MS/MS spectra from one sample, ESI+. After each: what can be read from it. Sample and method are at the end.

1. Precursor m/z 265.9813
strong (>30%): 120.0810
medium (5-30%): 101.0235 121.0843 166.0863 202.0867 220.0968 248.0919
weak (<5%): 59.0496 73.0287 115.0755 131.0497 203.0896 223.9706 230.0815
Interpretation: Ion formula probably C11H9BrNO2+. This ion alone may not settle the call. Some main peaks are unassigned, so the spectrum may be mixed. tR 2.7 min.

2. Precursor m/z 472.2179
strong (>30%): 165.0912 [C10H13O2+]
medium (5-30%): 166.0945 177.0549 [C10H9O3+] 261.1486 [C16H21O3+] 279.1592 [C16H23O4+]
weak (<5%): 57.9623 70.0734 121.1291 127.9023 153.0908 201.1408 267.3258 410.0389 430.0097
Interpretation: [M+NH4]+ of C22H30O10; probably alpha-CEHC glucuronide, Cc1c(C)c2c(c(C)c1OC1OC(C(=O)O)C(O)C(O)C1O)CCC(C)(CCC(=O)O)O2 or a near isomer. Confidence 0.84. tR 2.9 min.
Ranked candidates for C22H30O10 [M+NH4]+: alpha-CEHC glucuronide, Cc1c(C)c2c(c(C)c1OC1OC(C(=O)O)C(O)C(O)C1O)CCC(C)(CCC(=O)O)O2 0.35; something else 0.65

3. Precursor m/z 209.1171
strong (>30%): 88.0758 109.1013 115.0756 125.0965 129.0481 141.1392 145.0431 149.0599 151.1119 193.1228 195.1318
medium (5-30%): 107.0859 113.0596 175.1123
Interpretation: Fragments with one fitting formula: 151.1119 C10H15O+, 125.0965 C8H13O+, 115.0756 C6H11O2+, 113.0596 C6H9O2+, 109.1013 C8H13+, 107.0859 C8H11+, 88.0758 C4H10NO+. tR 3.2 min.

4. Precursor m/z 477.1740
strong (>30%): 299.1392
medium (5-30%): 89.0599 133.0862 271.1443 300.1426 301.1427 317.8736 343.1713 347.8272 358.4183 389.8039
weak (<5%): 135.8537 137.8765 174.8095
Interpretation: Ion formula C22H30NaO10+; adduct and structure open. This ion alone may not settle the call. tR 3.3 min.

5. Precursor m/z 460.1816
strong (>30%): 249.1122 [C14H17O4+] 267.1230 [C14H19O5+]
medium (5-30%): 185.0965 [C13H13O+] 213.0916 [C14H13O2+] 250.1157
weak (<5%): 70.8947 96.9599 99.0441 [C5H7O2+] 139.8827 149.9438 215.0894 245.9149 271.2476 373.9485
Interpretation: C20H30NO11+; most likely C20H26O11 as [M+NH4]+. No structure assigned. Confidence 0.86. tR 3.4 min.

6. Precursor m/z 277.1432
strong (>30%): 144.0447 213.9230 231.1382 [C15H19O2+ (CH2O2 lost)] 241.1221 [C16H17O2+ (2 H2O lost)] 259.1330 [C16H19O3+ (H2O lost)] 277.1431 [C16H21O4+ precursor]
medium (5-30%): 157.0498 [C7H9O4+] 165.0912 [C10H13O2+] 183.9128 189.0913 [C12H13O2+ (C4H8O2 lost)] 203.1071 [C13H15O2+ (C3H6O2 lost)] 204.0442 215.1067 [C14H15O2+ (C2H6O2 lost)] 232.1416
Interpretation: Ion formula probably C16H21O4+. A better scan would help confirm this. Confidence 0.89. tR 3.7 min.
Ranked candidates: CC1=C(C)C(=O)C(CCC2(C)CCC(=O)O2)=C(C)C1=O as [M+H]+ 0.14; Tocopheronic acid, CC1=C(C)C(=O)C(CCC(C)(O)CCC(=O)O)=C(C)C1=O as [M+H-H2O]+ 0.09; CC(=CCC1=C(C)C(=O)C(C)=C(C)C1=O)CCC(=O)O as [M+H]+ 0.08; something else 0.69

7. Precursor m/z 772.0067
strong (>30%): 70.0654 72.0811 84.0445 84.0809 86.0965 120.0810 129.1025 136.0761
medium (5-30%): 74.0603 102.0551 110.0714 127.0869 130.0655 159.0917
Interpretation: Fragments with one fitting formula: 159.0917 C10H11N2+, 136.0761 C8H10NO+, 130.0655 C9H8N+, 129.1025 C6H13N2O+, 127.0869 C6H11N2O+, 120.0810 C8H10N+, 110.0714 C5H8N3+, 102.0551 C4H8NO2+, 86.0965 C5H12N+, 84.0809 C5H10N+, 84.0445 C4H6NO+, 74.0603 C3H8NO+, 72.0811 C4H10N+, 70.0654 C4H8N+. Commonly read as 159.0917 (tryptophan immonium), 136.0761 (tyrosine immonium), 130.0655 (indole methylene), though other structures fit. tR 3.7 min.

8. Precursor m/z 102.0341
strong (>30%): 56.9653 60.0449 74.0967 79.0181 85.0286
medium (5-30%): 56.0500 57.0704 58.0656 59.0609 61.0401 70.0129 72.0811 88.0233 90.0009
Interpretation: Not annotated. tR 3.7 min.

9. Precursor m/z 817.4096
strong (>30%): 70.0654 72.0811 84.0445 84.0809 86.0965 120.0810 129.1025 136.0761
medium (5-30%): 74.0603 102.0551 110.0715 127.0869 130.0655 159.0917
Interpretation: Fragments with one fitting formula: 159.0917 C10H11N2+, 136.0761 C8H10NO+, 130.0655 C9H8N+, 129.1025 C6H13N2O+, 127.0869 C6H11N2O+, 120.0810 C8H10N+, 110.0715 C5H8N3+, 102.0551 C4H8NO2+, 86.0965 C5H12N+, 84.0809 C5H10N+, 84.0445 C4H6NO+, 74.0603 C3H8NO+, 72.0811 C4H10N+, 70.0654 C4H8N+. Commonly read as 159.0917 (tryptophan immonium), 136.0761 (tyrosine immonium), 130.0655 (indole methylene), though other structures fit. tR 3.7 min.

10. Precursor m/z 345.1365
strong (>30%): 201.0471 [C13H10Cl+ (*C(c1ccccc1)c1ccc(Cl)cc1)]
medium (5-30%): 112.0996 166.0779 202.0504 203.0441
weak (<5%): 70.0654 99.0918 114.9353 165.0702 172.0294 217.0272 243.0061 258.0301 302.0196
Interpretation: [M+H]+ of C19H21ClN2O2, probably De(carboxymethoxy) cetirizine acetic acid, O=C(O)CN1CCN(C(c2ccccc2)c2ccc(Cl)cc2)CC1. A better scan would help confirm this. Confidence 0.73. tR 3.7 min.
Ranked candidates for C19H21ClN2O2 [M+H]+: De(carboxymethoxy) cetirizine acetic acid, O=C(O)CN1CCN(C(c2ccccc2)c2ccc(Cl)cc2)CC1 0.73; something else 0.27

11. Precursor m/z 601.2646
strong (>30%): 299.1392 [C17H19N2O3+]
medium (5-30%): 189.9048 223.0041 243.1126 [C14H15N2O2+] 285.1235 [C16H17N2O3+] 289.2151 297.1232 [C17H17N2O3+] 300.1425 333.0373 336.2761 399.3176 497.9288 548.0046 570.1430
Interpretation: C33H37N4O7+; most likely C33H36N4O7 as [M+H]+. No structure assigned. A better scan would help confirm this. Confidence 0.87. tR 3.7 min.
Ranked candidates for C33H36N4O7 [M+H]+: C=CC1=C(C)C(=Cc2[nH]c(Cc3[nH]c(C=C4NC(=O)C(C)=C4C=C)c(C)c3CCC(=O)O)c(CCC(=O)O)c2C)[NH+]([O-])C1=O 0.04; C=CC1=C(C)C(=Cc2[nH]c(Cc3[nH]c(C4OC45NC(=O)C(C)=C5C=C)c(C)c3CCC(=O)O)c(CCC(=O)O)c2C)NC1=O 0.03; C=CC1=C(C)C(=Cc2[nH]c(Cc3[nH]c(C=C4NC(=O)C(C)=C4C4CO4)c(C)c3CCC(=O)O)c(CCC(=O)O)c2C)NC1=O (in silico) 0.03; something else 0.90

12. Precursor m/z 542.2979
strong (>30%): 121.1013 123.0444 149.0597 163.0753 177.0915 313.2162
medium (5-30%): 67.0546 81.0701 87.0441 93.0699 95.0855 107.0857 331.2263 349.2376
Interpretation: Tentative formulas, best first: C27H44NO10+ 0.23. Fragments with one fitting formula: 123.0444 C7H7O2+, 121.1013 C9H13+, 107.0857 C8H11+, 95.0855 C7H11+, 93.0699 C7H9+, 87.0441 C4H7O2+, 81.0701 C6H9+, 67.0546 C5H7+. tR 4.0 min.

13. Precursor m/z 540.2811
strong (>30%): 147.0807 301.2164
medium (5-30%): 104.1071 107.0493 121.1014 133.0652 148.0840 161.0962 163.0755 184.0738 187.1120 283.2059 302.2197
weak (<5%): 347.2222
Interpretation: Fragments with one fitting formula: 121.1014 C9H13+, 107.0493 C7H7O+, 104.1071 C5H14NO+. Commonly read as 104.1071 (choline), though other structures fit. tR 4.4 min.

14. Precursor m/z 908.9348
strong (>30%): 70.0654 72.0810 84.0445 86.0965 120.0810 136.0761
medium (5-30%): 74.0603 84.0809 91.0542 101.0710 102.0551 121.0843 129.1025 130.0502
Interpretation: Fragments with one fitting formula: 136.0761 C8H10NO+, 130.0502 C5H8NO3+, 129.1025 C6H13N2O+, 120.0810 C8H10N+, 102.0551 C4H8NO2+, 101.0710 C4H9N2O+, 91.0542 C7H7+, 86.0965 C5H12N+, 84.0809 C5H10N+, 84.0445 C4H6NO+, 74.0603 C3H8NO+, 72.0810 C4H10N+, 70.0654 C4H8N+. Commonly read as 136.0761 (tyrosine immonium), 120.0810 (phenylalanine immonium), 86.0965 (leucine or isoleucine immonium), though other structures fit. tR 4.5 min.

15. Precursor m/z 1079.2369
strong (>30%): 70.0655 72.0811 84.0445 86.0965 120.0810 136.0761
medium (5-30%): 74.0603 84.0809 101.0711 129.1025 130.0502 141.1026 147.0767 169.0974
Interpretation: Fragments with one fitting formula: 169.0974 C8H13N2O2+, 147.0767 C5H11N2O3+, 141.1026 C7H13N2O+, 136.0761 C8H10NO+, 130.0502 C5H8NO3+, 129.1025 C6H13N2O+, 120.0810 C8H10N+, 101.0711 C4H9N2O+, 86.0965 C5H12N+, 84.0809 C5H10N+, 84.0445 C4H6NO+, 74.0603 C3H8NO+, 72.0811 C4H10N+, 70.0655 C4H8N+. Commonly read as 136.0761 (tyrosine immonium), 120.0810 (phenylalanine immonium), 86.0965 (leucine or isoleucine immonium), though other structures fit. tR 4.6 min.

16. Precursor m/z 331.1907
strong (>30%): 98.9843 247.1331 [C15H19O3+ (C5H8O lost)] 275.1279 [C16H19O4+ (C4H8 lost)] 331.1903 [C20H27O4+ precursor]
medium (5-30%): 67.0546 [C5H7+] 69.0702 [C5H9+] 95.0856 [C7H11+] 135.1172 [C10H15+] 184.8895 257.1176 [C16H17O3+ (C4H10O lost)] 266.8731 276.1313 277.2164 295.2264
Interpretation: C20H27O4+; most likely C20H26O4 as [M+H]+. No structure assigned. Confidence 0.73. tR 4.8 min.

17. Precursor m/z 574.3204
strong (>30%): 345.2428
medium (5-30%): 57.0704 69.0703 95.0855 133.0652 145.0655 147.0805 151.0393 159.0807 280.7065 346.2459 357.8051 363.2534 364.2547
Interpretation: Fragments with one fitting formula: 95.0855 C7H11+, 69.0703 C5H9+, 57.0704 C4H9+. tR 5.2 min.

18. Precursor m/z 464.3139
strong (>30%): 292.2999 [C20H38N+] 310.3104 [C20H40NO+]
medium (5-30%): 81.0700 [C6H9+] 90.9767 91.8876 95.0856 [C7H11+] 99.0804 [C6H11O+] 121.1014 [C9H13+] 151.1122 [C10H15O+] 293.3025 311.3139 429.3365 446.3048 [C23H45NO5P+ (H2O lost)] 464.3135 [C23H47NO6P+ precursor]
Interpretation: Probably LPE O-18:2, C23H46NO6P, as [M+H]+. Confidence 0.76. tR 5.5 min.

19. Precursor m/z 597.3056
strong (>30%): 81.0701 [C6H9+] 95.0857 [C7H11+] 155.0105 [C3H8O5P+] 337.2737 [C21H37O3+]
medium (5-30%): 67.0546 [C5H7+] 69.0703 [C5H9+] 79.0546 [C6H7+] 83.0858 [C6H11+] 98.9845 [H4O4P+] 107.0857 [C8H11+] 109.1015 [C8H13+] 121.1018 [C9H13+] 263.2379 [C18H31O+] 338.2777
Interpretation: A weak lead: LPI 18:2, C27H49O12P, [M+H]+. Confidence 0.62. tR 6.1 min.

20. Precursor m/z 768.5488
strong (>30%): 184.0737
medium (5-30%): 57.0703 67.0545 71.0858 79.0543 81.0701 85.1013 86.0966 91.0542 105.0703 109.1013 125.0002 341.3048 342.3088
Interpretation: Fragments with one fitting formula: 109.1013 C8H13+, 105.0703 C8H9+, 91.0542 C7H7+, 86.0966 C5H12N+, 85.1013 C6H13+, 81.0701 C6H9+, 79.0543 C6H7+, 71.0858 C5H11+, 67.0545 C5H7+, 57.0703 C4H9+. tR 6.2 min.

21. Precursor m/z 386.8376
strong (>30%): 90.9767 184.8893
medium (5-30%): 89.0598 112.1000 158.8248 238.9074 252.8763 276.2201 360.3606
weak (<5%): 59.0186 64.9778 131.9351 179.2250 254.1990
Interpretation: Likely inorganic or metal-containing ion. Confidence 0.80. tR 8.4 min.

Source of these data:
Sample origin: Homo sapiens
Acquired on: Q Exactive
Study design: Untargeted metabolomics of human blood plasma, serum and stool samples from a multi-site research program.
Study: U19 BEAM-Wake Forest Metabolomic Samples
